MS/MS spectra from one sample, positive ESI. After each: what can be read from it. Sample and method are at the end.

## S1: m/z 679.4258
129.053;51% [C6H9O3+] | 147.065;57% [C6H11O4+] | 153.126;69% [C10H17O+] | 171.137;73% [C10H19O2+] | 181.158;74% [C12H21O+] | 199.168;85% [C12H23O2+] | 239.091;70% [C12H15O5+] | 257.101;41% [C12H17O6+] | 275.112;58% [C12H19O7+] | 293.122;100% [C12H21O8+]
What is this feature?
[M+H]+ of C34H62O13; a weak lead is CCCCCCCCCC(CC(=O)OC(CCCCCCC)CC(=O)O)OC1OC(C)C(O)C(O)C1OC1OC(C)C(O)C(O)C1O or something close to it. (p = 0.52). It comes off at 7.4 min.
Possible structures for C34H62O13 [M+H]+ (probability): 0.18 CCCCCCCCCC(CC(=O)OC(CCCCCCC)CC(=O)O)OC1OC(C)C(O)C(O)C1OC1OC(C)C(O)C(O)C1O | 0.14 CCCCCCCCCC(CC(=O)O)OC(=O)CC(CCCCCCC)OC1OC(C)C(O)C(O)C1OC1OC(C)C(O)C(O)C1O | 0.68 not listed

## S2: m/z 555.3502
169.046;4% [C6H10NaO4+] | 211.130;21% [C10H20NaO3+] | 239.162;10% [C14H23O3+] | 357.187;19% | 358.193;4% | 363.169;4% | 385.220;7% | 409.291;25% [C22H42NaO5+ (C6H10O4 lost)] | 410.295;4% | 555.350;100% [C28H52NaO9+ (precursor)]
Best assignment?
[M+Na]+ of C28H52O9; a weak lead is CCCCCCCCCC(CC(=O)O)OC(=O)CC(CCCCCCC)OC1OC(C)C(O)C(O)C1O or something close to it. Class: Fatty Acyls. (p = 0.52). It comes off at 8.0 min.
Possible structures for C28H52O9 [M+Na]+ (probability): 0.40 CCCCCCCCCC(CC(=O)O)OC(=O)CC(CCCCCCC)OC1OC(C)C(O)C(O)C1O | 0.15 CCCCCCCCCC(CC(=O)OC(CCCCCCC)CC(=O)O)OC1OC(C)C(O)C(O)C1O | 0.45 not listed

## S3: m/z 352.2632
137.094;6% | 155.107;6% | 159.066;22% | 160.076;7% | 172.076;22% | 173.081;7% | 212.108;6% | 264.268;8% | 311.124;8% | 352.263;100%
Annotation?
Ion C24H34NO+, likely [M+H]+ of C24H33NO; structure open. It comes off at 7.8 min.

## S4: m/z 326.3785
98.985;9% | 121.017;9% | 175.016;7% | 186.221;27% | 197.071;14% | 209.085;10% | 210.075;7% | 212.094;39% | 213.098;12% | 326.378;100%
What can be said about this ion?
Tentative composition C22H48N+. This scan alone may not settle the call. It comes off at 8.0 min.

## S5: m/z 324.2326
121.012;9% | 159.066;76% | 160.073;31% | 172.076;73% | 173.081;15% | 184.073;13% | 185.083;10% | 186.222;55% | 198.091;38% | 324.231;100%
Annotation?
Tentative composition C22H30NO+. Another ion of the same compound would help confirm this. It comes off at 7.5 min.

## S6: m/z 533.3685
135.118;14% | 153.127;100% [C10H17O+] | 154.130;22% | 163.146;51% | 164.151;16% | 171.139;44% | 172.140;14% | 181.157;60% [C12H21O+] | 199.168;58% [C12H23O2+] | 363.171;33%
What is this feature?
[M+H]+ of C28H52O9; a weak lead is CCCCCCCCCC(CC(=O)OC(CCCCCCC)CC(=O)O)OC1OC(C)C(O)C(O)C1O or something close to it. This scan alone may not settle the call. (p = 0.52). It comes off at 8.1 min.
Possible structures for C28H52O9 [M+H]+ (probability): 0.21 CCCCCCCCCC(CC(=O)OC(CCCCCCC)CC(=O)O)OC1OC(C)C(O)C(O)C1O | 0.15 CCCCCCCCCC(CC(=O)O)OC(=O)CC(CCCCCCC)OC1OC(C)C(O)C(O)C1O | 0.64 not listed

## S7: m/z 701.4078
184.073;4% [C9H12O4+•] | 211.130;4% [C10H20NaO3+] | 315.104;24% [C12H20NaO8+] | 409.292;21% | 410.294;6% | 503.246;6% | 504.251;3% | 555.349;12% | 556.356;3% | 701.408;100% [C34H62NaO13+ (precursor)]
Identity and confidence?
[M+Na]+ of C34H62O13; a weak lead is CCCCCCCCCC(CC(=O)O)OC(=O)CC(CCCCCCC)OC1OC(C)C(O)C(O)C1OC1OC(C)C(O)C(O)C1O or something close to it. (p = 0.52). It comes off at 7.4 min.
Possible structures for C34H62O13 [M+Na]+ (probability): 0.38 CCCCCCCCCC(CC(=O)O)OC(=O)CC(CCCCCCC)OC1OC(C)C(O)C(O)C1OC1OC(C)C(O)C(O)C1O | 0.62 not listed

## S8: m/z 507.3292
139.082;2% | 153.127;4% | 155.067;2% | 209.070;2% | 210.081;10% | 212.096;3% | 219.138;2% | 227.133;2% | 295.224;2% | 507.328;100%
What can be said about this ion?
Tentative composition C29H47O7+. This scan alone may not settle the call. It comes off at 7.4 min.

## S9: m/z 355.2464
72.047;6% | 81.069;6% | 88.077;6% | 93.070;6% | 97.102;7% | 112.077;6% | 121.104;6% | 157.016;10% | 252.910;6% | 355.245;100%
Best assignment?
Tentative composition C20H35O5+. The call may need more than this one scan. It comes off at 8.0 min.

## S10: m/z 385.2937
95.087;26% | 97.064;22% [C6H9O+] | 119.086;24% | 135.116;69% [C10H15+] | 136.120;22% | 137.132;100% [C10H17+] | 153.127;55% [C10H17O+] | 161.133;41% | 171.135;23% | 179.142;31% [C12H19O+]
What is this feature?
Tentative composition C22H41O5+. (p = 0.72). It comes off at 7.7 min.

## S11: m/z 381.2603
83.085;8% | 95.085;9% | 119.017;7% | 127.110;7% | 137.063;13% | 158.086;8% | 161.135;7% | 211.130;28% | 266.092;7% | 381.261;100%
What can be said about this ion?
Tentative composition C20H38NaO5+. This scan alone may not settle the call. It comes off at 7.8 min.

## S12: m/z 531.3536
95.086;20% [C7H11+] | 135.117;35% [C10H15+] | 137.132;65% [C10H17+] | 153.127;71% [C10H17O+] | 154.130;14% | 161.132;36% [C12H17+] | 162.134;14% | 171.137;58% [C10H19O2+] | 179.142;51% [C12H19O+] | 531.352;100% [C28H51O9+ (precursor)]
What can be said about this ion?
Ion C28H51O9+, likely [M+H]+ of C28H50O9; structure open. (p = 0.93). It comes off at 7.7 min.
Possible structures for C28H50O9 [M+H]+ (probability): 0.30 CCCCCCC=CCC(CC(=O)OC(CCCCCCC)CC(=O)O)OC1OC(C)C(O)C(O)C1O | 0.05 CCCCCCC=CCC(CC(=O)O)OC(=O)CC(CCCCCCC)OC1OC(C)C(O)C(O)C1O (in silico) | 0.65 not listed

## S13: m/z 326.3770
184.205;2% [C12H26N+ (C10H22 lost)] | 186.221;22% [C12H28N+ (C10H20 lost)] | 187.224;3% | 326.377;100% [C22H48N+ (precursor)]
Annotation?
Likely Didecyl-dimethylammonium, CCCCCCCCCC[N+](C)(C)CCCCCCCCCC or a close isomer (C22H48N, [M]+). (p = 0.81). It comes off at 7.3 min.
Possible structures for C22H48N [M]+ (probability): 0.81 Didecyl-dimethylammonium, CCCCCCCCCC[N+](C)(C)CCCCCCCCCC | 0.19 not listed

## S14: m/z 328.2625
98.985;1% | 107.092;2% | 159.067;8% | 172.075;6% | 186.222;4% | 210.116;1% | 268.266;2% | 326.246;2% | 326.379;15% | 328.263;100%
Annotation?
Tentative composition C22H34NO+. This scan alone may not settle the call. It comes off at 8.1 min.

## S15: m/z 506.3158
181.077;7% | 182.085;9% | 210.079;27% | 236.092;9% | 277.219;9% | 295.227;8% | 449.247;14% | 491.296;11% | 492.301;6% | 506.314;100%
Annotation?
Not annotated. It comes off at 8.1 min.

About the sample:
Source: Pseudomonas aeruginosa
MS platform: impact
Strain: PAO1
Medium: SDSU artificial sputum medium
Porcine gastric mucin % w/v: 2
Time: 72 h
Setting: static 24-well plate, 37 C
Data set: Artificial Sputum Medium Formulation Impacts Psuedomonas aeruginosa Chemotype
